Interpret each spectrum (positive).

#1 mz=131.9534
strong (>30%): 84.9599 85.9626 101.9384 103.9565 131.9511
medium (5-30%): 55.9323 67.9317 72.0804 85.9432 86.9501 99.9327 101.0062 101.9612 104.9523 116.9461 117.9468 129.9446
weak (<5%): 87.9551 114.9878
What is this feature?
Reads as inorganic or metal-containing ion. This scan alone may not settle the call. Retention 20.1 min.

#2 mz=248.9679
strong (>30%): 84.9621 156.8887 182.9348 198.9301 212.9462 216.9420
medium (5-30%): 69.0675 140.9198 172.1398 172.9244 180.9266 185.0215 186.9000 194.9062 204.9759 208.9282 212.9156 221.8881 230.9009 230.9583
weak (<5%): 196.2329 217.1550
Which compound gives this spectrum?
Losses from the precursor: CH4O to 216.9420, 2 H2O to 212.9462. Retention 20.5 min.

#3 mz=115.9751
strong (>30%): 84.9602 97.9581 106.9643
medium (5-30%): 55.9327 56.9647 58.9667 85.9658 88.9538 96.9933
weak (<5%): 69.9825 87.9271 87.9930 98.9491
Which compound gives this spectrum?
Reads as inorganic or metal-containing ion. Retention 20.3 min.

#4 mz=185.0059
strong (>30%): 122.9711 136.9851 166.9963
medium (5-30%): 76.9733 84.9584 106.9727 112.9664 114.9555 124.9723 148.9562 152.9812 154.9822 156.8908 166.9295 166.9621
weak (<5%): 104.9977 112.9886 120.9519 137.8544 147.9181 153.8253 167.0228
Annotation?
Reads as inorganic or metal-containing ion. Retention 20.3 min.

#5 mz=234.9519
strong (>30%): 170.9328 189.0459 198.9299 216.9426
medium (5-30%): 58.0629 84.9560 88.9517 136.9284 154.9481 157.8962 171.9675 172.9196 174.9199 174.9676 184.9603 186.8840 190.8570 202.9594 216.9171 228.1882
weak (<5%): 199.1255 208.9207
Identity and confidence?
Losses from the precursor: H2O to 216.9426, 2 H2O to 198.9299. Retention 20.5 min.

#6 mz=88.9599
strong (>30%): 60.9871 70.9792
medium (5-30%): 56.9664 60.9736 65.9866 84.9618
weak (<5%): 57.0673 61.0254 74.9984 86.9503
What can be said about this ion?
Reads as inorganic or metal-containing ion. Retention 20.3 min.

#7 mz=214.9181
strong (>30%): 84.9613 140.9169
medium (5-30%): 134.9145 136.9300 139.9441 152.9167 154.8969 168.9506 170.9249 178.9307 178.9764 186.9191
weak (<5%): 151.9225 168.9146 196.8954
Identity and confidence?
Reads as inorganic or metal-containing ion. Retention 20.6 min.

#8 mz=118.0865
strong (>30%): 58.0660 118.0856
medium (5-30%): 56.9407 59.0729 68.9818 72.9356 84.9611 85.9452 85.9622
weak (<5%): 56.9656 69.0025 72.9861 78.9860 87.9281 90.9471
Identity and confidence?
Tentative composition C5H12NO2+. Retention 20.2 min.

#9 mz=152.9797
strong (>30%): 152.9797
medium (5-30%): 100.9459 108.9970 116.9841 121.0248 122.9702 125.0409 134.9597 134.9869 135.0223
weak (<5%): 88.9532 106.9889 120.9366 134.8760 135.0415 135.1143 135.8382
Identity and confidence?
Reads as inorganic or metal-containing ion. This scan alone may not settle the call. Retention 20.5 min.

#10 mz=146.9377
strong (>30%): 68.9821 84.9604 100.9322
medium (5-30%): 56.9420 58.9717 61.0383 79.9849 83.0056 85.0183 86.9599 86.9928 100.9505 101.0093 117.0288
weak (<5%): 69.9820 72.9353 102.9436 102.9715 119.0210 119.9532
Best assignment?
Reads as inorganic or metal-containing ion. Retention 20.2 min.

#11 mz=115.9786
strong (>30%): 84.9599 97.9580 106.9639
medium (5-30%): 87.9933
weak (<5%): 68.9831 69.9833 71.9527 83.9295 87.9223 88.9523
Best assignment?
Reads as inorganic or metal-containing ion. Retention 20.4 min.

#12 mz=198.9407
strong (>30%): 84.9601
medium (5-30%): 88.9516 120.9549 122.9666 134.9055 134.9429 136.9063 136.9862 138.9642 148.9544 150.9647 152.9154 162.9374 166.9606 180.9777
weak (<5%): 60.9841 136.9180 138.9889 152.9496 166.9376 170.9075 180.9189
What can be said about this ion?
Reads as inorganic or metal-containing ion. Retention 20.3 min.

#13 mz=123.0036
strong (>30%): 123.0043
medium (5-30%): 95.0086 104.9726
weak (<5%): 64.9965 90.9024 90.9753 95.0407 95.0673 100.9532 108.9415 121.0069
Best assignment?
Reads as inorganic or metal-containing ion. This scan alone may not settle the call. Retention 20.6 min.

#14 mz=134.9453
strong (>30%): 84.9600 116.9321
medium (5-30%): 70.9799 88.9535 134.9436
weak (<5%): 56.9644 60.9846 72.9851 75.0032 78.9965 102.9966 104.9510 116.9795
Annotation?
Reads as inorganic or metal-containing ion. Retention 20.2 min.

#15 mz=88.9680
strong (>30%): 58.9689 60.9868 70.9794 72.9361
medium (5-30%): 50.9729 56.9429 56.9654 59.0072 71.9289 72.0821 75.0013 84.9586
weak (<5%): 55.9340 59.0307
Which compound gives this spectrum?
Reads as inorganic or metal-containing ion. Retention 20.1 min.

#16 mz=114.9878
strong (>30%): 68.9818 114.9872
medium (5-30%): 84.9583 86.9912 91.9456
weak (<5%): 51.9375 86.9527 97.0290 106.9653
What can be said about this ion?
Reads as inorganic or metal-containing ion. This scan alone may not settle the call. Retention 20.1 min.

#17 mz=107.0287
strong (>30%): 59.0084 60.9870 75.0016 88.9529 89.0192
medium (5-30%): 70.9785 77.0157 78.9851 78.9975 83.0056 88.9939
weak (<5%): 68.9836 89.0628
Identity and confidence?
Losses from the precursor: CH4O to 75.0016, C2H6O to 60.9870. Retention 20.1 min.

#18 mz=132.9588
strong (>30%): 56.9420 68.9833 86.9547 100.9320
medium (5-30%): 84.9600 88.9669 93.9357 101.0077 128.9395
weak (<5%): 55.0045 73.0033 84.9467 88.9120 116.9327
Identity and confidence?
Reads as inorganic or metal-containing ion. Retention 20.4 min.

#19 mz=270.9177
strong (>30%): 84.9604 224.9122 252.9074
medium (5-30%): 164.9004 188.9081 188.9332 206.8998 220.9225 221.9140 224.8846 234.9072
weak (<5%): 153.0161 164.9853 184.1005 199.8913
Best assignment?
Reads as inorganic or metal-containing ion. This scan alone may not settle the call. Retention 20.5 min.

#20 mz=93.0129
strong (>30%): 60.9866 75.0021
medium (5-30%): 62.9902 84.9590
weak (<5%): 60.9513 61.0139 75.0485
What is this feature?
Likely formula CH4N2OS ([M+H]+, ion CH5N2OS+). This scan alone may not settle the call. Retention 20.3 min.
Structure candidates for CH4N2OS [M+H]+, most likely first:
hydroxythiourea, NC(=S)NO: 0.08
diazenyl-methyl-oxidosulfanium, C[S+]([O-])N=N: 0.05
hydroxy (1E)-N-aminomethanimidothioate, NN=CSO: 0.03
none of these: 0.84

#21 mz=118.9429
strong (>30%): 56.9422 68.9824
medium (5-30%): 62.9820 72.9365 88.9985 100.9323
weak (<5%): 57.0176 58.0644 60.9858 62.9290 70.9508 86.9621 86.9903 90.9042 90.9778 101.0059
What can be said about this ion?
Reads as inorganic or metal-containing ion. Retention 20.3 min.

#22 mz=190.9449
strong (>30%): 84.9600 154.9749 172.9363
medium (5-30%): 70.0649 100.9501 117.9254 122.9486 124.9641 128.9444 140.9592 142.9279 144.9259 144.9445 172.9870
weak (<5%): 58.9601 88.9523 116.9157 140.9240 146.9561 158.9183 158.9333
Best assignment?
Reads as inorganic or metal-containing ion. Retention 20.4 min.

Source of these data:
Mass spectrometer: 6545 Q-TOF LC/MS
Sample metadata: run type: blank
Dataset: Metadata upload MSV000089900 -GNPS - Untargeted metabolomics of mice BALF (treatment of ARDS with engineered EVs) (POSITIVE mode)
